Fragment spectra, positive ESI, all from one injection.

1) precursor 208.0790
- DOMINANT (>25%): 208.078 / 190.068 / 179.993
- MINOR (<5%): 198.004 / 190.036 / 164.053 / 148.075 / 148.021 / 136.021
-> Likely formula C11H13NOS ([M+H]+, ion C11H14NOS+). Likely class: Benzothiazoles. Retention 628 s.

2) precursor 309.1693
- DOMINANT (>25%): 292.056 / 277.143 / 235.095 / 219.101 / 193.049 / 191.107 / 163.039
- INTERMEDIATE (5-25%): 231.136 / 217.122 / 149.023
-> Main product ions: 277.143 C16H21O4+, 219.101 C13H15O3+. Likely formula C17H24O5 ([M+H]+, ion C17H25O5+). Retention 759 s.

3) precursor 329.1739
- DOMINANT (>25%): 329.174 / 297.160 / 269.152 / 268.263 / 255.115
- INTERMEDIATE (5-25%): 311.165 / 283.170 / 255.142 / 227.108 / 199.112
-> Peaks explained: 269.152 C18H21O2+, 199.112 C14H15O+. Best ion formula, uncertain: C20H25O4+. Retention 878 s.

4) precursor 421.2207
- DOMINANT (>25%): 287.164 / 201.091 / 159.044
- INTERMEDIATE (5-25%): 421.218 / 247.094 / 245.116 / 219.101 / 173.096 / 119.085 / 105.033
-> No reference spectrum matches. Ranked ion formulas (unconfirmed): C23H33O7+, score 0.21. Low-mass fragments fit 105.033 C7H5O+. Retention 800 s.

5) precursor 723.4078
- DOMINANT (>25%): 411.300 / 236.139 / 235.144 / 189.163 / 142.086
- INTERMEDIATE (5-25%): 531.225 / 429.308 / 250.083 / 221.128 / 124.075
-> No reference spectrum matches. No confident formula. Low-mass fragments fit 142.086 C7H12NO2+, 124.075 C7H10NO+. Retention 880 s.

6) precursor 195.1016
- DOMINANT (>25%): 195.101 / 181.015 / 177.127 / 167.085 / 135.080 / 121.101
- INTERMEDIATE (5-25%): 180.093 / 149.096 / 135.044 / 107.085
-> Likely formula C11H14O3 ([M+H]+, ion C11H15O3+). Retention 661 s.

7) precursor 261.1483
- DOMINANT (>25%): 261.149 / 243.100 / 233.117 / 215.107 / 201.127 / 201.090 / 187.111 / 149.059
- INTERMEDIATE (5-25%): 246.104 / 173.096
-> Composition C16H21O3+; not identified further. Retention 775 s.

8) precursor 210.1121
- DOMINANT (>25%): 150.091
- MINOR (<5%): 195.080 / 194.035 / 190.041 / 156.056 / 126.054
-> Likely formula C11H15NO3 ([M+H]+, ion C11H16NO3+). Retention 805 s.

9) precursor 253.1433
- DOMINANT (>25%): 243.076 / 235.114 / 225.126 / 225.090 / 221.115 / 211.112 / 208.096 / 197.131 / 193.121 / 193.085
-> Best ion formula, uncertain: C14H21O4+. This spectrum alone may not be enough to confirm it. Retention 786 s.

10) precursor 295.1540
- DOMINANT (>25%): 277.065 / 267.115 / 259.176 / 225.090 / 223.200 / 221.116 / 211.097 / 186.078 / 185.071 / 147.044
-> Best ion formula, uncertain: C16H23O5+. Retention 619 s.

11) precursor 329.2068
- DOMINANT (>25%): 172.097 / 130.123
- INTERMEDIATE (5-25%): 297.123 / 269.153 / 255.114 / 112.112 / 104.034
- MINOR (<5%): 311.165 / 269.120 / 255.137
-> Best ion formula, uncertain: C16H29N2O5+. Retention 762 s.

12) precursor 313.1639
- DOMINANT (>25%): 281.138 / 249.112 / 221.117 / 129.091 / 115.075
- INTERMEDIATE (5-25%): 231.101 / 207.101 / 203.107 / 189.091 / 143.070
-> Likely formula C16H24O6 ([M+H]+, ion C16H25O6+). Retention 764 s.
Structure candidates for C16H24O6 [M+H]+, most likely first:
  COC(=O)CCC1(CCC(=O)OC)C(=O)CC(C)(C)CC1=O, p=18%
  COC(=O)CC(C)C1CC(=O)C(C(C)CC(=O)OC)CC1=O, p=4%
  something else, p=78%

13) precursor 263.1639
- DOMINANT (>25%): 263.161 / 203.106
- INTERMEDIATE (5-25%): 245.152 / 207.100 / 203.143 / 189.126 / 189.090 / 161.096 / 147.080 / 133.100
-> Fragments: 203.143 C14H19O+, 203.106 C13H15O2+, 189.090 C12H13O2+. Likely formula C16H22O3 ([M+H]+, ion C16H23O3+). Retention 752 s.

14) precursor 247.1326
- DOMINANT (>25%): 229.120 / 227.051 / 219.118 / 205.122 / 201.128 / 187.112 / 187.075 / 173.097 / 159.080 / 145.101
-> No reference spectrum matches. No confident formula. Losses from the precursor: C2H2O to 205.122, CH2O2 to 201.128, C2H4O2 to 187.112. Retention 660 s.

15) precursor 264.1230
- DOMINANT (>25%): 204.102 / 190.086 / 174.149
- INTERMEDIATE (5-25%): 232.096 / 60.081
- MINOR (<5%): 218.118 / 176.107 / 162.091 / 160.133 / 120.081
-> Likely formula C14H17NO4 ([M+H]+, ion C14H18NO4+). Retention 656 s.

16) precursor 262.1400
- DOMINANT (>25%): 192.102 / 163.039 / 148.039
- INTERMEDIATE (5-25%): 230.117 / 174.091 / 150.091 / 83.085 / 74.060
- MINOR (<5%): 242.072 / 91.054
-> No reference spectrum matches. No confident formula. Low-mass fragments fit 150.091 C9H12NO+, 83.085 C6H11+, 74.060 C3H8NO+. Retention 683 s.

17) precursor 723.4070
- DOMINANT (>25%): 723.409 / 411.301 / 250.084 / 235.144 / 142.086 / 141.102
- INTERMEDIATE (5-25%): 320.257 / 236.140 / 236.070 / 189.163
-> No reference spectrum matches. No confident formula. Low-mass fragments fit 142.086 C7H12NO2+, 141.102 C7H13N2O+. Retention 817 s.

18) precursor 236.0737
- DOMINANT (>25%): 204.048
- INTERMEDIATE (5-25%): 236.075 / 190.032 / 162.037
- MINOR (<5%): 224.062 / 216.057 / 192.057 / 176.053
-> Likely formula C12H13NO2S ([M+H]+, ion C12H14NO2S+). Retention 845 s.

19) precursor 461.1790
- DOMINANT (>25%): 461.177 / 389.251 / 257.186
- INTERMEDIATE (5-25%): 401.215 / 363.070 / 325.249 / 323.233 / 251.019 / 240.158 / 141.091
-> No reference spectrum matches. No confident formula. Low-mass fragments fit 141.091 C8H13O2+. Retention 731 s.

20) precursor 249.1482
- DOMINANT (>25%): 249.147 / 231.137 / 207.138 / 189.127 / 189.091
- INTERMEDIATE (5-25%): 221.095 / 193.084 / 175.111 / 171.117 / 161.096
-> Likely formula C15H20O3 ([M+H]+, ion C15H21O3+). Retention 788 s.

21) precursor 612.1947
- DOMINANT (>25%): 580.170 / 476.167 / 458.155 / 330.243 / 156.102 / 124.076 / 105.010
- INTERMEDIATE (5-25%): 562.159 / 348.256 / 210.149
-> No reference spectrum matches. No confident formula. Low-mass fragments fit 156.102 C8H14NO2+, 124.076 C7H10NO+. Retention 716 s.

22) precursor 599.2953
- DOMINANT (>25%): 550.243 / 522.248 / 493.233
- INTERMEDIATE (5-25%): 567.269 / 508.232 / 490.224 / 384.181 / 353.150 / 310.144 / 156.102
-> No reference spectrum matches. No confident formula. Losses from the precursor: CH4O to 567.269, C3H9NO2 to 508.232. Low-mass fragments fit 156.102 C8H14NO2+. Retention 653 s.

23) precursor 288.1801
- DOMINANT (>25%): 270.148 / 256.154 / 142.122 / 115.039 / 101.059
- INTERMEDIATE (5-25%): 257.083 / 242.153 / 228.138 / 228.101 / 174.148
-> Likely formula C14H25NO5 ([M+H]+, ion C14H26NO5+). Likely class: Fatty Acyls. Retention 704 s.

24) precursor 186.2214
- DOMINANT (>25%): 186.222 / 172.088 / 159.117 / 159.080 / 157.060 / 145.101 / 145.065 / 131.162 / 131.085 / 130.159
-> Best ion formula, uncertain: C12H28N+. This spectrum alone may not be enough to confirm it. Much of the strong signal is not assigned to this ion. Retention 879 s.

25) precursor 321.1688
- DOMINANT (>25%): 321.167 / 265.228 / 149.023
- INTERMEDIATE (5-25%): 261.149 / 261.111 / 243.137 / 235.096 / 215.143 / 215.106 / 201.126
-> Likely formula C18H24O5 ([M+H]+, ion C18H25O5+). Retention 756 s.

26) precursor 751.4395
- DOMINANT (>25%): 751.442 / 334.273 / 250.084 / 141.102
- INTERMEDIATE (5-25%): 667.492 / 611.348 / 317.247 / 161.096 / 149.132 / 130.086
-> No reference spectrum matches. No confident formula. Low-mass fragments fit 149.132 C11H17+, 141.102 C7H13N2O+, 130.086 C6H12NO2+. Retention 885 s.

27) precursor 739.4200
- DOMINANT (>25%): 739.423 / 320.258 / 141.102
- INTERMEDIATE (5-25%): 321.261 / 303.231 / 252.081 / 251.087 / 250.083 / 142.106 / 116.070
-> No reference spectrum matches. No confident formula. Low-mass fragments fit 141.102 C7H13N2O+, 116.070 C5H10NO2+. Retention 866 s.

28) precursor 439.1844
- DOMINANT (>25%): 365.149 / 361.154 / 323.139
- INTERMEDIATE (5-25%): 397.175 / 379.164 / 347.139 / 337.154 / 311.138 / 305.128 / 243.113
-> Likely formula C24H26N2O6 ([M+H]+, ion C24H27N2O6+). Retention 832 s.

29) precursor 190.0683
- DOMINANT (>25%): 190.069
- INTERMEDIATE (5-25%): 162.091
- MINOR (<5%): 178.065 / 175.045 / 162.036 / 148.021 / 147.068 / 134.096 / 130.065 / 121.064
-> Peaks explained: 162.036 C9H8NS+, 148.021 C8H6NS+, 130.065 C9H8N+. Likely formula C11H11NS ([M+H]+, ion C11H12NS+). Retention 633 s.

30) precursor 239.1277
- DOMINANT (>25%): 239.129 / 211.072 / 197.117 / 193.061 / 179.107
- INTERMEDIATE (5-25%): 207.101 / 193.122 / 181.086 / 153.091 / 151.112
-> Peaks explained: 207.101 C12H15O3+, 197.117 C11H17O3+, 193.122 C12H17O2+, 181.086 C10H13O3+, 179.107 C11H15O2+, 153.091 C9H13O2+. Likely formula C13H18O4 ([M+H]+, ion C13H19O4+). Retention 675 s.

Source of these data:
Source given for the study: environmental samples
Acquired on: Q Exactive
Preparation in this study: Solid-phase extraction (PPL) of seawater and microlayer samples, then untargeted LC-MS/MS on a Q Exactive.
Extract: solid-phase extraction (PPL)
Material: dissolved organic matter
Setting: seaspray mesocosm
Study: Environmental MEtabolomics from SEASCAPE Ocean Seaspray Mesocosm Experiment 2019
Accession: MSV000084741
